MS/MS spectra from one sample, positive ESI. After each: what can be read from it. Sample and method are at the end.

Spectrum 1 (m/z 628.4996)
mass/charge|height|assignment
87.0442|0.06|C4H7O2+
89.0598|1.00|C4H9O2+
133.0860|0.76|C6H13O3+
177.1123|0.16|C8H17O4+
415.2543|0.24|C18H39O10+
-> [M+NH4]+ of C32H66O10; a weak lead is CCCCCCCCCCCCCCOCCOCCOCCOCCOCCOCCOCCOCCOCCO or something close to it. Confidence 0.66. RT 11.4 min.
Ranked candidates for C32H66O10 [M+NH4]+: CCCCCCCCCCCCCCOCCOCCOCCOCCOCCOCCOCCOCCOCCO, p=0.66; not listed, p=0.34

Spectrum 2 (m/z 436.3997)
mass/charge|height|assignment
85.1014|0.17|C6H13+
87.0442|0.07|C4H7O2+
89.0598|1.00|
97.1013|0.05|C7H13+
131.1068|0.21|C7H15O2+
133.0861|0.11|
147.1017|0.05|C7H15O3+
195.1229|0.37|C8H19O5+
257.2477|0.20|
315.2898|0.13|
391.3421|0.31|C22H47O5+ (loss of C2H7N)
436.4001|0.07|C24H54NO5+ (precursor)
-> [M+NH4]+ of C24H50O5; a weak lead is 2-[2-[2-(2-hexadecoxyethoxy)ethoxy]ethoxy]ethanol, CCCCCCCCCCCCCCCCOCCOCCOCCOCCO or something close to it. Confidence 0.62. RT 11.4 min.
Ranked candidates for C24H50O5 [M+NH4]+: 2-[2-[2-(2-hexadecoxyethoxy)ethoxy]ethoxy]ethanol, CCCCCCCCCCCCCCCCOCCOCCOCCOCCO, p=0.62; not listed, p=0.38

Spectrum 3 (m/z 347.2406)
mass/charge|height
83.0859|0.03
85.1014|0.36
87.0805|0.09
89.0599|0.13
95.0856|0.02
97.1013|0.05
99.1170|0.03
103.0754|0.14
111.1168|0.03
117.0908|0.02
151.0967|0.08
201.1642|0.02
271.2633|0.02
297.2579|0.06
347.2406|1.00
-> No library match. Formula: undetermined. Fragments with one fitting formula: 151.0967 C6H15O4+, 117.0908 C6H13O2+, 111.1168 C8H15+, 103.0754 C5H11O2+, 99.1170 C7H15+, 97.1013 C7H13+, 95.0856 C7H11+, 89.0599 C4H9O2+, 87.0805 C5H11O+, 85.1014 C6H13+, 83.0859 C6H11+. RT 11.4 min.

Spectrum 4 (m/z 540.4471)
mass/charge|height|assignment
85.1014|0.12|C6H13+
87.0442|0.05|C4H7O2+
89.0599|1.00|
97.1013|0.05|C7H13+
133.0860|0.63|
177.1123|0.14|
285.2799|0.04|C18H37O2+
327.2017|0.19|C14H31O8+
523.4215|0.10|C28H59O8+ (loss of NH3)
-> [M+NH4]+ of C28H58O8; a weak lead is CCCCCCCCCCCCCCOCCOCCOCCOCCOCCOCCOCCO or something close to it. Confidence 0.59. RT 11.4 min.
Ranked candidates for C28H58O8 [M+NH4]+: CCCCCCCCCCCCCCOCCOCCOCCOCCOCCOCCOCCO, p=0.59; not listed, p=0.41

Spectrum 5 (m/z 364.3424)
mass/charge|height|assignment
82.0653|0.05|
83.0857|0.06|C6H11+
85.1014|0.95|C6H13+
89.0599|1.00|
97.1013|0.08|C7H13+
99.1170|0.09|C7H15+
103.0755|0.09|C5H11O2+
107.0704|0.07|C4H11O3+
111.1169|0.06|C8H15+
113.1326|0.06|C8H17+
117.0911|0.10|C6H13O2+
133.0860|0.28|
151.0967|0.78|C6H15O4+
169.1953|0.06|C12H25+
227.2370|0.12|
285.2791|0.10|C18H37O2+ (loss of C2H9NO2)
347.3159|0.27|C20H43O4+ (loss of NH3)
-> [M+NH4]+ of C20H42O4; a weak lead is 2-[2-(2-tetradecoxyethoxy)ethoxy]ethanol, CCCCCCCCCCCCCCOCCOCCOCCO or something close to it. Confidence 0.59. RT 11.5 min.
Ranked candidates for C20H42O4 [M+NH4]+: 2-[2-(2-tetradecoxyethoxy)ethoxy]ethanol, CCCCCCCCCCCCCCOCCOCCOCCO, p=0.59; not listed, p=0.41

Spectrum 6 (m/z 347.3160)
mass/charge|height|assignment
81.0703|0.07|C6H9+
83.0855|0.06|C6H11+
85.1014|1.00|C6H13+
89.0599|0.45|
95.0855|0.09|C7H11+
97.1013|0.09|C7H13+
103.0755|0.10|C5H11O2+
109.1016|0.06|C8H13+
111.1174|0.05|C8H15+
121.1014|0.08|C9H13+
133.0858|0.08|
133.1018|0.06|C10H13+
135.1166|0.09|C10H15+
145.1013|0.06|
151.0966|0.16|C6H15O4+
157.1013|0.06|
187.1475|0.06|
297.2579|0.15|
-> C20H43O4+; most likely C20H42O4 as [M+H]+. No structure assigned. Confidence 0.90. RT 11.5 min.

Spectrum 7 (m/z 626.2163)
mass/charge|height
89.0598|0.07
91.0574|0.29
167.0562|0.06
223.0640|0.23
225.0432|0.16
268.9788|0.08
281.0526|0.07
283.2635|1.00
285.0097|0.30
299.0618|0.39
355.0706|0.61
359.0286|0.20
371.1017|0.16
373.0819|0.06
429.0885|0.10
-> Reads as siloxane background ion. Confidence 0.95. RT 11.5 min.

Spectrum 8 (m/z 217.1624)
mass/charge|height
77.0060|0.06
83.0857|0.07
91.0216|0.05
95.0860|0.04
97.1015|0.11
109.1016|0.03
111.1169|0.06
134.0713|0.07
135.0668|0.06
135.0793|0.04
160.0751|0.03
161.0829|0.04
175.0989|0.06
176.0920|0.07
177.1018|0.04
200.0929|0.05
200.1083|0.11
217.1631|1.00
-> C12H25OS+; most likely C12H24OS as [M+H]+. No structure assigned. RT 11.6 min.

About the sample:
Source given for the study: environmental samples
Mass spectrometer: Q Exactive
Study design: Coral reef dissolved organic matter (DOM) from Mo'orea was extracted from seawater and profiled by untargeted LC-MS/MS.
Method: Q Exactive LC-MS/MS, PPL extract
Setting: coral reef, Mo'orea
Material: seawater DOM (PPL extract)
Data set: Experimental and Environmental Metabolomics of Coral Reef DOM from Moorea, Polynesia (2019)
